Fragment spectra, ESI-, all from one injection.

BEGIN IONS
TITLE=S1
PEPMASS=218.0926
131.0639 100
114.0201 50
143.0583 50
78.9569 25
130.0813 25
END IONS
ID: Tentative composition C11H12N3O2-. This scan alone may not settle the call. Much of the strong signal is not assigned to this ion. Retention 171 s.

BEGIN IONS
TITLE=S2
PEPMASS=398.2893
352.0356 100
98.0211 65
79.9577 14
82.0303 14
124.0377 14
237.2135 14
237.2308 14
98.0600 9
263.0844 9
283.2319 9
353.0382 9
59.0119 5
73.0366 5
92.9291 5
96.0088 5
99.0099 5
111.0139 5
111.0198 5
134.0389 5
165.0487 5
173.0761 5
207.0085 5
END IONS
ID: Tentative composition C22H40NO5-. This scan alone may not settle the call. Much of the strong signal is not assigned to this ion. Retention 171 s.

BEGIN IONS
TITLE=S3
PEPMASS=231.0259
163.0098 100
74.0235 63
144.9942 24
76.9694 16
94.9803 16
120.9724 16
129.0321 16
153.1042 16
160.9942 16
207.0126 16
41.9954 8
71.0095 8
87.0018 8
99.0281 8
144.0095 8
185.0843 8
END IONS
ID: By mass alone: 74.0235 C2H4NO2-. Possible markers: 74.0235 (glycinate). No formula scored well. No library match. The spectrum may be mixed. Retention 172 s.

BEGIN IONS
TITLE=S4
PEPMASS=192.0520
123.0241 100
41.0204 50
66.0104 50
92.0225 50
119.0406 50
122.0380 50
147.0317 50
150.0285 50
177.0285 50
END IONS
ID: Ion C7H6N5O2-, likely [M-H]- of C7H7N5O2; structure open. Much of the strong signal is not assigned to this ion. Retention 173 s.

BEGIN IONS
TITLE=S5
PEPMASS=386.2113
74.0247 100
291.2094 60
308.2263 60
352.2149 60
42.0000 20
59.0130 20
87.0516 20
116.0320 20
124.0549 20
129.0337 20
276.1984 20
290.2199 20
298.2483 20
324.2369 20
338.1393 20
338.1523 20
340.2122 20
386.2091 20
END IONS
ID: Tentative composition C18H32N3O4S-. This scan alone may not settle the call. The spectrum may be mixed. Retention 173 s.

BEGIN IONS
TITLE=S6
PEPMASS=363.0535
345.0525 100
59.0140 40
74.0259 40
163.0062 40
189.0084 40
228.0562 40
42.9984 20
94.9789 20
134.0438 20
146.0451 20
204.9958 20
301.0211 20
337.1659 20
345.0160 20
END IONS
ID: By mass alone: 74.0259 C2H4NO2-, 59.0140 C2H3O2-. Possible markers: 74.0259 (glycinate). No formula scored well. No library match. Retention 173 s.

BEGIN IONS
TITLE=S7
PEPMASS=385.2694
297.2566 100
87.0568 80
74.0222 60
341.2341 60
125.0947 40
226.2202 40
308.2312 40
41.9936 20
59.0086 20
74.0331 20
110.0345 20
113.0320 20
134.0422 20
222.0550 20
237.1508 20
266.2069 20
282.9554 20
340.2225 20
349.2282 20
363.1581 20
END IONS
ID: Tentative composition C20H37N2O5-. This scan alone may not settle the call. Retention 173 s.

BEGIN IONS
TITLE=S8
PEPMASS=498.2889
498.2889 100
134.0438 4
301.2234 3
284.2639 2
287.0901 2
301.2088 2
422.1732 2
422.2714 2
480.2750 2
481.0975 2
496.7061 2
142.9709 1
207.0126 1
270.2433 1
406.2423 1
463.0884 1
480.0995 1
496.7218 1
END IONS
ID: Tentative composition C26H44NO6S-. Retention 174 s.

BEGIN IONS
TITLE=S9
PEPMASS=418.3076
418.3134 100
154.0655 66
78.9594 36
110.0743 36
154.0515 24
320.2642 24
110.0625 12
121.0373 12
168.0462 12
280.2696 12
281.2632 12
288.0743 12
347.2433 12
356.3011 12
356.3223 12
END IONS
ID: Tentative formulas, best first: C22H45NO4P-, score 0.17. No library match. Retention 174 s.

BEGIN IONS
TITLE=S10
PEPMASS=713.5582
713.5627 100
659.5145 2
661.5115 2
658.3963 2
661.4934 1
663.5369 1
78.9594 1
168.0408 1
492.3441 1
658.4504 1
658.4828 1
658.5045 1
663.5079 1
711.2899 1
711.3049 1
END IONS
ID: Tentative composition C40H78N2O6P-. This ion alone may not settle the call. Retention 174 s.

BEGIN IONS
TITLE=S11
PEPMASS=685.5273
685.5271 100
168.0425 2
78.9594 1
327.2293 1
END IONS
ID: Likely the lipid SM 33:2;O2 (C38H75N2O6P, [M-H]-). Estimated probability 0.85. Retention 175 s.
Peak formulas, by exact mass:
  78.9594 O3P-
  168.0425 C4H11NO4P-
  685.5271 C38H74N2O6P- (precursor)

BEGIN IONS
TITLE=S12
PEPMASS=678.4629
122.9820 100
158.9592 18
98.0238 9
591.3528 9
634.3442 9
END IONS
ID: Tentative formulas, best first: C35H68NO9S-, score 0.26. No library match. Retention 175 s.

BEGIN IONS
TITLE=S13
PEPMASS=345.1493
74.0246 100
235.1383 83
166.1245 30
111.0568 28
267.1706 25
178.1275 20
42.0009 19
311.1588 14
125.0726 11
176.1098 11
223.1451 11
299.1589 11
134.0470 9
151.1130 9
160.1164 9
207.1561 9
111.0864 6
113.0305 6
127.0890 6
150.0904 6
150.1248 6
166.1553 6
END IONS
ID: By mass alone: 166.1245 C10H16NO-, 125.0726 C6H9N2O-, 111.0568 C5H7N2O-, 74.0246 C2H4NO2-. Possible markers: 74.0246 (glycinate). Tentative formulas, best first: C15H25N2O5S-, score 0.17. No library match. Retention 176 s.

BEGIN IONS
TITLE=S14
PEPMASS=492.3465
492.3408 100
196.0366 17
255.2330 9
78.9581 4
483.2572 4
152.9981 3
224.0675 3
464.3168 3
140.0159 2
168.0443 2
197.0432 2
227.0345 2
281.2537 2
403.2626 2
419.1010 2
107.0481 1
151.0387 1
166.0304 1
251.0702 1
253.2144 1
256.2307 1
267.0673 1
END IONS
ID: A weak lead: LPE O-20:1, C25H52NO6P, [M-H]-. Estimated probability 0.58. Retention 176 s.
Peak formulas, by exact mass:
  78.9581 O3P-
  151.0387 C8H7O3-
  196.0366 C5H11NO5P-
  224.0675 C7H15NO5P-
  255.2330 C16H31O2-
  403.2626 C21H40O5P- (C4H11NO lost)
  464.3168 C23H47NO6P- (C2H4 lost)
  492.3408 C25H51NO6P- (precursor)

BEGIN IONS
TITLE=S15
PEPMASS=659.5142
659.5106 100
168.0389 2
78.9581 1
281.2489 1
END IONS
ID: Tentative composition C36H72N2O6P-. Estimated probability 0.90. Retention 176 s.
Peak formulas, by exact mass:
  78.9581 O3P-
  281.2489 C18H33O2-
  659.5106 C36H72N2O6P- (precursor)

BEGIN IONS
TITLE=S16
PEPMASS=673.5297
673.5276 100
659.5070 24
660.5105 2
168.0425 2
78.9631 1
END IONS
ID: Tentative composition C37H74N2O6P-. This scan alone may not settle the call. Estimated probability 0.78. Retention 176 s.
Peak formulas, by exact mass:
  168.0425 C4H11NO4P-
  659.5070 C36H72N2O6P- (CH2 lost)
  673.5276 C37H74N2O6P- (precursor)

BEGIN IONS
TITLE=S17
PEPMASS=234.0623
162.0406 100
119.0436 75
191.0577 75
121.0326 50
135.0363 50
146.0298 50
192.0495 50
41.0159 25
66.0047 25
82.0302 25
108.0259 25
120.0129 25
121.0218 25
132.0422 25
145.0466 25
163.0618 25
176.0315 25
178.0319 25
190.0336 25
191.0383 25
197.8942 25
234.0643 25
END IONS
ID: The ion is C9H8N5O3-. This scan alone may not settle the call. Much of the strong signal is not assigned to this ion. Retention 177 s.

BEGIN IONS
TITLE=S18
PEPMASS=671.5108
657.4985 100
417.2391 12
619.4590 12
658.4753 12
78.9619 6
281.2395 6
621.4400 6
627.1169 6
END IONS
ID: Ion C37H72N2O6P-, likely [M-H]- of C37H73N2O6P; structure open. Likely class: Sphingolipids. Estimated probability 0.81. Retention 177 s.
Peak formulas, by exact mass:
  417.2391 C21H38O6P-
  619.4590 C36H64N2O4P- (CH8O2 lost)
  657.4985 C36H70N2O6P- (CH2 lost)

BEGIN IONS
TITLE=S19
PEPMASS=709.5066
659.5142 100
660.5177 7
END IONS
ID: Tentative composition C37H75ClN2O6P-. This ion alone may not settle the call. Retention 177 s.

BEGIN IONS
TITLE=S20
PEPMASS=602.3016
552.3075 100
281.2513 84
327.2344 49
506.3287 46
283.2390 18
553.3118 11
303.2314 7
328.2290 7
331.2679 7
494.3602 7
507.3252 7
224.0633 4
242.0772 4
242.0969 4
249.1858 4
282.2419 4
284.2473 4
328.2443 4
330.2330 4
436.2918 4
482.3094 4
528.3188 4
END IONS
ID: Tentative composition C30H50ClNO7P-. This scan alone may not settle the call. Retention 178 s.

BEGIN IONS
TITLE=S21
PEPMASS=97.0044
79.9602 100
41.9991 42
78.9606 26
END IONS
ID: Likely inorganic or metal-containing ion. Estimated probability 0.80. Retention 178 s.

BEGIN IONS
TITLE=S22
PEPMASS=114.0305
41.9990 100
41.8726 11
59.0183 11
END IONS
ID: The ion is C3H4N3O2-. Estimated probability 0.99. Retention 179 s.
Ranked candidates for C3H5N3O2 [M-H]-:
  1-Aminohydantoin, NN1CC(=O)NC1=O, p=16%
  none of these, p=84%
Peak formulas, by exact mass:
  41.9990 CNO- (C2H4N2O lost)

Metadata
Organism: Homo sapiens
Acquired on: ABI Sciex 6600 TripleTOF
Sample metadata: genotype: wild type; material: Cultured cells; strain: PLC/PRF/5 (PLC) hepatocellular carcinoma cell line; chromatography: HILIC; ACQUITY UPLC BEH Amide (100 x 2.1mm,1.7um)
Study: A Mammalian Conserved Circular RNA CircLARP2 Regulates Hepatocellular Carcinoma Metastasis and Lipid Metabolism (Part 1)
